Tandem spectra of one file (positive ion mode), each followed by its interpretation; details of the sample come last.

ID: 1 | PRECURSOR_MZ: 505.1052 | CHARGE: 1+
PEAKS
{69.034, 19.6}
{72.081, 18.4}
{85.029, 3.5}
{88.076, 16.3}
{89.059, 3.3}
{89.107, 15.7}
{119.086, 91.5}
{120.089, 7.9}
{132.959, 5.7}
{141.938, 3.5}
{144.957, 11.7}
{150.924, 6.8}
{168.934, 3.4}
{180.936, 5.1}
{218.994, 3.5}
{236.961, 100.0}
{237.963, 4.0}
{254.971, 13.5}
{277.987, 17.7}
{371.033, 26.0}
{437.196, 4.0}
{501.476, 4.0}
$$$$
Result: By mass alone: 119.086 C9H11+, 89.107 C4H13N2+, 88.076 C4H10NO+, 72.081 C4H10N+, 69.034 C4H5O+. Eluted at 5.6 min.

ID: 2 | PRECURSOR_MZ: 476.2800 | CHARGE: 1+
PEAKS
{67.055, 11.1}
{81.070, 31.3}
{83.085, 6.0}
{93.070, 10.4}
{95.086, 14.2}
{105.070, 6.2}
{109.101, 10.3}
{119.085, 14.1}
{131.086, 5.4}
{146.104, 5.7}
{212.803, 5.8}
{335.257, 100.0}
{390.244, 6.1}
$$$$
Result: Ranked ion formulas (unconfirmed): C30H38NO4+ (90% of fragment height). If right, neutral C30H37NO4, [M+H]+. If C30H38NO4+: peaks explained: 390.244 C26H32NO2+, 131.086 C10H11+, 119.085 C9H11+, 109.101 C8H13+, 105.070 C8H9+, 95.086 C7H11+, 93.070 C7H9+, 83.085 C6H11+, 81.070 C6H9+, 67.055 C5H7+. Eluted at 5.6 min.

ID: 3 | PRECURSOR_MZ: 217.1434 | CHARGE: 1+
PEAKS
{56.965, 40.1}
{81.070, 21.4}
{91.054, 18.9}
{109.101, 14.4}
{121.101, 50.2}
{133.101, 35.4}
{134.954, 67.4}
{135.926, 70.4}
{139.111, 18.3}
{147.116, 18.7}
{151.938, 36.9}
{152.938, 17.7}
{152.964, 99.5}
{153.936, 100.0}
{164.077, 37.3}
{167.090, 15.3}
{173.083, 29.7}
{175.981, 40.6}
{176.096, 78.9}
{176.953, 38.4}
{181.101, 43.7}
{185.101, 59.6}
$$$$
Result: Ion formula C11H21O4+; adduct and structure open. This scan alone may not settle the call. Some main peaks are unassigned, so the spectrum may be mixed. Eluted at 5.7 min.

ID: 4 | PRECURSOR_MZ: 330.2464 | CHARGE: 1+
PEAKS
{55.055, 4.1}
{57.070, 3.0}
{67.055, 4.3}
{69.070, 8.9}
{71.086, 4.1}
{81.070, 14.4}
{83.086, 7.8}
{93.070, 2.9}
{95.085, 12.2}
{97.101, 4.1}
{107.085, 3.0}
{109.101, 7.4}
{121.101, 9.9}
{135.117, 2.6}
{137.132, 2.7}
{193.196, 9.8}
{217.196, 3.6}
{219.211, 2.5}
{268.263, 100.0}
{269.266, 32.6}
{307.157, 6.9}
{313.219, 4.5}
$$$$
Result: By mass alone: 121.101 C9H13+, 109.101 C8H13+, 95.085 C7H11+, 83.086 C6H11+, 81.070 C6H9+, 69.070 C5H9+. Eluted at 5.7 min.

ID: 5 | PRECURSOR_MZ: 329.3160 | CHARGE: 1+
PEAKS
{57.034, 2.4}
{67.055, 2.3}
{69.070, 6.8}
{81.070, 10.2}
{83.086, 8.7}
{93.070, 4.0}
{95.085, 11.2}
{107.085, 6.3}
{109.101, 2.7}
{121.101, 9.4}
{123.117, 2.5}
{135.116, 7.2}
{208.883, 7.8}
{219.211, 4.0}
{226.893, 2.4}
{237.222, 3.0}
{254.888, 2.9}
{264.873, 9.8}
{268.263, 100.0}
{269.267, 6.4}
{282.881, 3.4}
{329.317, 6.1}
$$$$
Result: [M+H]+ of C19H40N2O2; a weak lead is N,N-dimethyl-3-(tetradecanoylamino)propan-1-amine oxide, CCCCCCCCCCCCCC(=O)NCCC[N+](C)(C)[O-] or something close to it. Confidence 0.66. Eluted at 5.7 min.
Structure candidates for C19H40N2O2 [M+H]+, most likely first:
N,N-dimethyl-3-(tetradecanoylamino)propan-1-amine oxide, CCCCCCCCCCCCCC(=O)NCCC[N+](C)(C)[O-] 0.66
other 0.34
Peaks:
m/z 69.070 C5H9+
m/z 81.070 C6H9+
m/z 83.086 C6H11+
m/z 93.070 C7H9+
m/z 95.085 C7H11+
m/z 107.085 C8H11+
m/z 121.101 C9H13+
m/z 135.116 C10H15+
m/z 219.211 C16H27+
m/z 268.263 C17H34NO+ loss of C2H7NO
m/z 329.317 precursor

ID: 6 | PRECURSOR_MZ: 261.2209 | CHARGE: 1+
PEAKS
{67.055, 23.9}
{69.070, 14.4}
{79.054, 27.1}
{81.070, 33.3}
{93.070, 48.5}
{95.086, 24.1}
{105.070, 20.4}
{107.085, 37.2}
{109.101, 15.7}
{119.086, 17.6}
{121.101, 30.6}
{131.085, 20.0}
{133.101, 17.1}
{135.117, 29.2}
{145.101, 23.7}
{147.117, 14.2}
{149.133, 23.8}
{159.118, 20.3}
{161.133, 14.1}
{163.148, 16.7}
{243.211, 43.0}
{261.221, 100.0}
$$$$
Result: Tentatively the lipid FA 18:3 (C18H30O2, [M+H-H2O]+). Confidence 0.53. Eluted at 5.8 min.
Peaks:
m/z 67.055 C5H7+
m/z 69.070 C5H9+
m/z 79.054 C6H7+
m/z 81.070 C6H9+
m/z 93.070 C7H9+
m/z 95.086 C7H11+
m/z 105.070 C8H9+
m/z 107.085 C8H11+
m/z 109.101 C8H13+
m/z 119.086 C9H11+
m/z 121.101 C9H13+
m/z 131.085 C10H11+
m/z 133.101 C10H13+
m/z 135.117 C10H15+
m/z 145.101 C11H13+
m/z 147.117 C11H15+
m/z 149.133 C11H17+
m/z 159.118 C12H15+
m/z 161.133 C12H17+
m/z 163.148 C12H19+ loss of C6H10O
m/z 243.211 C18H27+ loss of H2O
m/z 261.221 precursor

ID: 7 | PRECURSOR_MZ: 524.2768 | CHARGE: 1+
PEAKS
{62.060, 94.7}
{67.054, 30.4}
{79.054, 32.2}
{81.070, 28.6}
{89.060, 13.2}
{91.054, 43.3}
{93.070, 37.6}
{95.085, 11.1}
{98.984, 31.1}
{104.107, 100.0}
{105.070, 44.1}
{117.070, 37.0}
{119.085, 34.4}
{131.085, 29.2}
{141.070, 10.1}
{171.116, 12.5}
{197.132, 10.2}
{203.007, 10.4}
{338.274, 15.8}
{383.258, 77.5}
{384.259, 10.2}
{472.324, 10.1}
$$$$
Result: Losses from the precursor: C2H8NO4P to 383.258. Ranked ion formulas (unconfirmed): C27H43NO7P+ (97% of fragment height). If right, neutral C27H42NO7P, [M+H]+. If C27H43NO7P+: fragments: 383.258 C25H35O3+, 197.132 C15H17+, 171.116 C13H15+, 141.070 C11H9+, 131.085 C10H11+, 119.085 C9H11+, 117.070 C9H9+, 105.070 C8H9+, 104.107 C5H14NO+, 98.984 H4O4P+, 95.085 C7H11+, 93.070 C7H9+, 91.054 C7H7+, 81.070 C6H9+, 79.054 C6H7+, 67.054 C5H7+, 62.060 C2H8NO+. Eluted at 5.8 min.

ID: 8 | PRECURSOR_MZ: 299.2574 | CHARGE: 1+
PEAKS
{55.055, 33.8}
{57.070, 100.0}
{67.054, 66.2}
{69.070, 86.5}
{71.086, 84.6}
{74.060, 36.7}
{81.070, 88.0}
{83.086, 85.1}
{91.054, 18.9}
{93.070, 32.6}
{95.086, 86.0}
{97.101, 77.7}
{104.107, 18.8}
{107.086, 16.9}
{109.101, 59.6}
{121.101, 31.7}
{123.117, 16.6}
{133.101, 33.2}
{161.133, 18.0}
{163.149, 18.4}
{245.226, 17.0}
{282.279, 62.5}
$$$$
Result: Likely formula C18H34O3 ([M+H]+, ion C18H35O3+). Confidence 0.82. Eluted at 5.9 min.
Structure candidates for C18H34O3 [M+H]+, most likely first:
9-Oxooctadecanoic acid, CCCCCCCCCC(=O)CCCCCCCC(=O)O 0.46
10-Oxooctadecanoic acid, CCCCCCCCC(=O)CCCCCCCCC(=O)O 0.05
FA 18:1+1O, CCCCCCCCC1OC1CCCCCCCC(=O)O 0.04
other 0.45
Peaks:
m/z 55.055 C4H7+
m/z 57.070 C4H9+
m/z 67.054 C5H7+
m/z 69.070 C5H9+
m/z 71.086 C5H11+
m/z 81.070 C6H9+
m/z 83.086 C6H11+
m/z 91.054 C7H7+
m/z 93.070 C7H9+
m/z 95.086 C7H11+
m/z 97.101 C7H13+
m/z 107.086 C8H11+
m/z 109.101 C8H13+
m/z 121.101 C9H13+
m/z 123.117 C9H15+
m/z 133.101 C10H13+
m/z 161.133 C12H17+
m/z 163.149 C12H19+
m/z 245.226 C18H29+ loss of 3 H2O

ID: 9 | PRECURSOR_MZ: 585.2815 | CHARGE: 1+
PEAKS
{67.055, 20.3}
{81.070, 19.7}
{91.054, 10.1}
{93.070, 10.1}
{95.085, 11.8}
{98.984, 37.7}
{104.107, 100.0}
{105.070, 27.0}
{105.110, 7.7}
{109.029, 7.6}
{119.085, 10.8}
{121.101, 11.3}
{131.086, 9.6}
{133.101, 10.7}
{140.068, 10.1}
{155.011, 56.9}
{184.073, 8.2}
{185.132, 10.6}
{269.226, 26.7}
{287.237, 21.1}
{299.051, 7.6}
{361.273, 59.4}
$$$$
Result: Tentative composition C29H46O10P+. Confidence 0.72. Eluted at 5.9 min.
Peaks:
m/z 67.055 C5H7+
m/z 81.070 C6H9+
m/z 91.054 C7H7+
m/z 93.070 C7H9+
m/z 95.085 C7H11+
m/z 98.984 H4O4P+
m/z 105.070 C8H9+
m/z 109.029 C6H5O2+
m/z 119.085 C9H11+
m/z 121.101 C9H13+
m/z 131.086 C10H11+
m/z 133.101 C10H13+
m/z 155.011 C3H8O5P+
m/z 185.132 C14H17+
m/z 269.226 C20H29+
m/z 287.237 C20H31O+
m/z 361.273 C23H37O3+

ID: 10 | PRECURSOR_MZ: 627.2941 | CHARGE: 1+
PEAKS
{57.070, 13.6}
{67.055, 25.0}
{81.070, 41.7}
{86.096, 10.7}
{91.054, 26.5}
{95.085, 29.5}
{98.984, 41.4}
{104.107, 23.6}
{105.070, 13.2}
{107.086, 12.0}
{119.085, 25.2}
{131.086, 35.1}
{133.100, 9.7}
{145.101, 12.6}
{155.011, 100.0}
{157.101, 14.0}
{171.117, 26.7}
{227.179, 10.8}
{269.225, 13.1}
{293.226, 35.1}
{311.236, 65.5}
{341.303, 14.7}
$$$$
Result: By mass alone: 171.117 C13H15+, 157.101 C12H13+, 145.101 C11H13+, 131.086 C10H11+, 119.085 C9H11+, 107.086 C8H11+, 105.070 C8H9+, 104.107 C5H14NO+, 95.085 C7H11+, 91.054 C7H7+, 86.096 C5H12N+, 81.070 C6H9+, 67.055 C5H7+, 57.070 C4H9+. Commonly read as 104.107 (choline), 91.054 (benzyl or tropylium), though other structures fit. Eluted at 5.9 min.

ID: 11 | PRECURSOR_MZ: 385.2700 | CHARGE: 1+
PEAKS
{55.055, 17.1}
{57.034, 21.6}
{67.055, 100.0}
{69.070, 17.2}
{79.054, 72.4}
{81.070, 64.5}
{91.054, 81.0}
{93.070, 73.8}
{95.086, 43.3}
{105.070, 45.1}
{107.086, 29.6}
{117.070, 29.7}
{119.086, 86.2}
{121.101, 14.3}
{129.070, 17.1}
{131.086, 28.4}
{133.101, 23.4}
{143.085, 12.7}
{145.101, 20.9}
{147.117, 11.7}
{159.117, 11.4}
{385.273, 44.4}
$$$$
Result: By mass alone: 159.117 C12H15+, 147.117 C11H15+, 145.101 C11H13+, 143.085 C11H11+, 133.101 C10H13+, 131.086 C10H11+, 129.070 C10H9+, 121.101 C9H13+, 119.086 C9H11+, 117.070 C9H9+, 107.086 C8H11+, 105.070 C8H9+, 95.086 C7H11+, 93.070 C7H9+, 91.054 C7H7+, 81.070 C6H9+, 79.054 C6H7+, 69.070 C5H9+, 67.055 C5H7+, 57.034 C3H5O+, 55.055 C4H7+. Commonly read as 91.054 (benzyl or tropylium), though other structures fit. Ranked ion formulas (unconfirmed): C23H38NaO3+ (100% of fragment height). Eluted at 5.9 min.

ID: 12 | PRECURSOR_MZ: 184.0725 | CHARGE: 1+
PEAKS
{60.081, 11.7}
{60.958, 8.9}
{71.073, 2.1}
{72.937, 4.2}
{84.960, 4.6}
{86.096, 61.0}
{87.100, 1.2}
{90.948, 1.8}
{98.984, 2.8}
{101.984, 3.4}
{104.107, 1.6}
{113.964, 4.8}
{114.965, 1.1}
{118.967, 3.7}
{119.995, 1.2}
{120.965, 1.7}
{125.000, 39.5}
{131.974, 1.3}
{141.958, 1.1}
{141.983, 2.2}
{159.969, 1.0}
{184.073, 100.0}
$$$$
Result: Likely Phosphocholine, C[N+](C)(C)CCOP(=O)([O-])O (C5H15NO4P, [M]+). Confidence 0.84. Eluted at 5.9 min.
Structure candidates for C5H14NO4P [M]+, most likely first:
Phosphocholine, C[N+](C)(C)CCOP(=O)([O-])O 0.84
other 0.16
Peaks:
m/z 60.081 C3H10N+ protonated trimethylamine
m/z 86.096 C5H12N+ loss of H3PO4
m/z 98.984 H4O4P+ loss of C5H11N
m/z 125.000 C2H6O4P+ loss of C3H9N
m/z 184.073 precursor

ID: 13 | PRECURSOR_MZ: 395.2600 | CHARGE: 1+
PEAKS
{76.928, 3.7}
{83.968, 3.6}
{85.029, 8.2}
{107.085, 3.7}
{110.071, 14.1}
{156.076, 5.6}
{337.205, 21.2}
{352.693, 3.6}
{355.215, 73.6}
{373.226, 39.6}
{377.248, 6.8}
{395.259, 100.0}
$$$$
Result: By mass alone: 110.071 C5H8N3+, 107.085 C8H11+, 85.029 C4H5O2+. Commonly read as 110.071 (histidine immonium), though other structures fit. Eluted at 6.0 min.

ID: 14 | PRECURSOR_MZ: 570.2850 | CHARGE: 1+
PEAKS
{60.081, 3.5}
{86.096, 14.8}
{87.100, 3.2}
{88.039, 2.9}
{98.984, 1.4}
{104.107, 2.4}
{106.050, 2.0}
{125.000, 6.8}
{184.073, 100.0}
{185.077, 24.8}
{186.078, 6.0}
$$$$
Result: Tentatively the lipid LPS 22:6 (C28H44NO9P, [M+H]+). Confidence 0.70. Eluted at 6.0 min.
Peaks:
m/z 86.096 C5H12N+
m/z 125.000 C2H6O4P+
m/z 184.073 C5H15NO4P+

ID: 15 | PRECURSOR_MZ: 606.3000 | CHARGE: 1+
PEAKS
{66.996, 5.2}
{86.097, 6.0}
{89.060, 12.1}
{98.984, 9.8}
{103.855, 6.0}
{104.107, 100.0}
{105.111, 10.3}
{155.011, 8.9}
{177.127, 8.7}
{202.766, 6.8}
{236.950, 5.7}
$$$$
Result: By mass alone: 104.107 C5H14NO+, 89.060 C4H9O2+, 86.097 C5H12N+. Commonly read as 104.107 (choline), though other structures fit. Eluted at 6.0 min.

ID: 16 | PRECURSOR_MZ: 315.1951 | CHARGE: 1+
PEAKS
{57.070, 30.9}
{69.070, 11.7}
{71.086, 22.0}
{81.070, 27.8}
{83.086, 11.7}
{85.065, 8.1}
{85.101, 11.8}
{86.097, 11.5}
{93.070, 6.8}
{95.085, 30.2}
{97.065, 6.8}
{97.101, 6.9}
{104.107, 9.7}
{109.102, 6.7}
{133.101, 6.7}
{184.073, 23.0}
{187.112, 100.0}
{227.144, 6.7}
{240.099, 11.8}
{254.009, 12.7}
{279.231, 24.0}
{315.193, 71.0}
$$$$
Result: By mass alone: 133.101 C10H13+, 109.102 C8H13+, 104.107 C5H14NO+, 97.101 C7H13+, 97.065 C6H9O+, 95.085 C7H11+, 93.070 C7H9+, 86.097 C5H12N+, 85.101 C6H13+, 85.065 C5H9O+, 83.086 C6H11+, 81.070 C6H9+, 71.086 C5H11+, 69.070 C5H9+, 57.070 C4H9+. Eluted at 6.1 min.

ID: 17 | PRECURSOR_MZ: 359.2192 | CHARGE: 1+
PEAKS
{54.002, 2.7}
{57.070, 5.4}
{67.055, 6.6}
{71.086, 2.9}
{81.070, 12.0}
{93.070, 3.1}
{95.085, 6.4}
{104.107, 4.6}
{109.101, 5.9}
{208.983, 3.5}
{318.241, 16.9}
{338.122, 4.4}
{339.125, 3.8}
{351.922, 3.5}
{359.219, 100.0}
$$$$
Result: Tentative composition C20H32NaO4+. This scan alone may not settle the call. Confidence 0.70. Eluted at 6.1 min.
Structure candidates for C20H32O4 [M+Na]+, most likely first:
PGB1, CCCCCC(O)C=CC1=C(CCCCCCC(=O)O)C(=O)CC1 0.30
other 0.70
Peaks:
m/z 57.070 C4H9+
m/z 67.055 C5H7+
m/z 71.086 C5H11+
m/z 81.070 C6H9+
m/z 93.070 C7H9+
m/z 95.085 C7H11+
m/z 109.101 C8H13+
m/z 359.219 precursor

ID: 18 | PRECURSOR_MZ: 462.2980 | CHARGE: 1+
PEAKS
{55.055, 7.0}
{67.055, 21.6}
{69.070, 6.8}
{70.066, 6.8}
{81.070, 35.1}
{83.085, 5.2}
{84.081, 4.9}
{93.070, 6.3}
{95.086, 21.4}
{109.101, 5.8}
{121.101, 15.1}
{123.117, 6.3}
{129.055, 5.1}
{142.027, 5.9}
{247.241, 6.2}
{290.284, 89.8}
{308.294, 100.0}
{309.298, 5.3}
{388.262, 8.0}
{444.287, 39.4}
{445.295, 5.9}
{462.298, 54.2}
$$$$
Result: Likely the lipid LPE O-18:3 (C23H44NO6P, [M+H]+). Confidence 0.84. Eluted at 6.2 min.
Peaks:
m/z 55.055 C4H7+
m/z 67.055 C5H7+
m/z 69.070 C5H9+
m/z 70.066 C4H8N+
m/z 81.070 C6H9+
m/z 83.085 C6H11+
m/z 84.081 C5H10N+
m/z 93.070 C7H9+
m/z 95.086 C7H11+
m/z 109.101 C8H13+
m/z 121.101 C9H13+
m/z 123.117 C9H15+
m/z 129.055 C6H9O3+
m/z 142.027 C2H9NO4P+
m/z 290.284 C20H36N+
m/z 308.294 C20H38NO+
m/z 388.262 C20H39NO4P+ loss of C3H6O2
m/z 444.287 C23H43NO5P+ loss of H2O
m/z 462.298 precursor

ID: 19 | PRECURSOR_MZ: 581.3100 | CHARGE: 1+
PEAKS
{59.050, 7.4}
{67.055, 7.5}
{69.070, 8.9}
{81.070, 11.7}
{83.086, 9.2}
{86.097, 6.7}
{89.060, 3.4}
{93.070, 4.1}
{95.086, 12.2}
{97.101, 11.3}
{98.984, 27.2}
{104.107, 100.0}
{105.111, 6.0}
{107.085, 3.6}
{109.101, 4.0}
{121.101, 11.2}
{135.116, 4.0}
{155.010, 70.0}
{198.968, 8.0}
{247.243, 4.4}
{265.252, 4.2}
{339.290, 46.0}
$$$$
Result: Ion formula C27H50O11P+; adduct and structure open. Confidence 0.99. Eluted at 6.3 min.
Peaks:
m/z 59.050 C3H7O+
m/z 67.055 C5H7+
m/z 69.070 C5H9+
m/z 81.070 C6H9+
m/z 83.086 C6H11+
m/z 93.070 C7H9+
m/z 95.086 C7H11+
m/z 97.101 C7H13+
m/z 98.984 H4O4P+
m/z 109.101 C8H13+
m/z 121.101 C9H13+
m/z 155.010 C3H8O5P+
m/z 247.243 C18H31+
m/z 265.252 C18H33O+
m/z 339.290 C21H39O3+

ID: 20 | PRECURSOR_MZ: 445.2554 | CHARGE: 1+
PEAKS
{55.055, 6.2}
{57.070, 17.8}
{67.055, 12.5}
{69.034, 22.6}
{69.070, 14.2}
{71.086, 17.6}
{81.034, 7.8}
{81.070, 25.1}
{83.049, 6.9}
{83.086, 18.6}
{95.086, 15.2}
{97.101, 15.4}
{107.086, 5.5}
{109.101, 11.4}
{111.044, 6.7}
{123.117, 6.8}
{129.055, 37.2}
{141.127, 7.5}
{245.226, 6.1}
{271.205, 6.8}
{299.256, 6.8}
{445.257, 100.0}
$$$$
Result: By mass alone: 141.127 C9H17O+, 129.055 C6H9O3+, 123.117 C9H15+, 111.044 C6H7O2+, 109.101 C8H13+, 107.086 C8H11+, 97.101 C7H13+, 95.086 C7H11+, 83.086 C6H11+, 83.049 C5H7O+, 81.070 C6H9+, 81.034 C5H5O+, 71.086 C5H11+, 69.070 C5H9+, 69.034 C4H5O+, 67.055 C5H7+, 57.070 C4H9+, 55.055 C4H7+. Eluted at 6.3 min.

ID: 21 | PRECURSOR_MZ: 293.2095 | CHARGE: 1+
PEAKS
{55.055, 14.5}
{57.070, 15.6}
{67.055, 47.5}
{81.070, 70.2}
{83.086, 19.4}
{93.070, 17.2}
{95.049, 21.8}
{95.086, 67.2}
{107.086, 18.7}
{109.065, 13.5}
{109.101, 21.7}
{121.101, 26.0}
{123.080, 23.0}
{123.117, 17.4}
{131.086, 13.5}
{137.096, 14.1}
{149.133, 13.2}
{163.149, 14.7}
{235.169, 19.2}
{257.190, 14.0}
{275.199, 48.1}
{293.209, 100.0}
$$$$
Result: Losses from the precursor: H2O to 275.199. By mass alone: 149.133 C11H17+, 137.096 C9H13O+, 131.086 C10H11+, 123.117 C9H15+, 123.080 C8H11O+, 121.101 C9H13+, 109.101 C8H13+, 109.065 C7H9O+, 107.086 C8H11+, 95.086 C7H11+, 95.049 C6H7O+, 93.070 C7H9+, 83.086 C6H11+, 81.070 C6H9+, 67.055 C5H7+, 57.070 C4H9+, 55.055 C4H7+. Eluted at 6.4 min.

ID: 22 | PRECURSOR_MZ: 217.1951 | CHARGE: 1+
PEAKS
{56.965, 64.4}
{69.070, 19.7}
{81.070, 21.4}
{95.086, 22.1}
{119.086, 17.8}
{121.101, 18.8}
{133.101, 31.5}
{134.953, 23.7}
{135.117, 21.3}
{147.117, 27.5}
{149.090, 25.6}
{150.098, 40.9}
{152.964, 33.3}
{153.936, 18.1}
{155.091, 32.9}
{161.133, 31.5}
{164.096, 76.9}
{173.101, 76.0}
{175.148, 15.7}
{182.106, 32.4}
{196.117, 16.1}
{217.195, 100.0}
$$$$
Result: Tentative composition C16H25+. This spectrum alone may not be enough to confirm it. Some main peaks are unassigned, so the spectrum may be mixed. Eluted at 6.4 min.

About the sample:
Organism: Mus musculus
Mass spectrometer: Q Exactive
Treatment: control (no sleep deprivation)
Health: healthy
Material: serum
Method: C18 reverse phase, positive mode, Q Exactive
Strain: C57BL/6N
Extract: methanol-water (4:1)
Data set: ONR Primary - plasma
Tags: sleep, GNPS, plasma, metabolomics
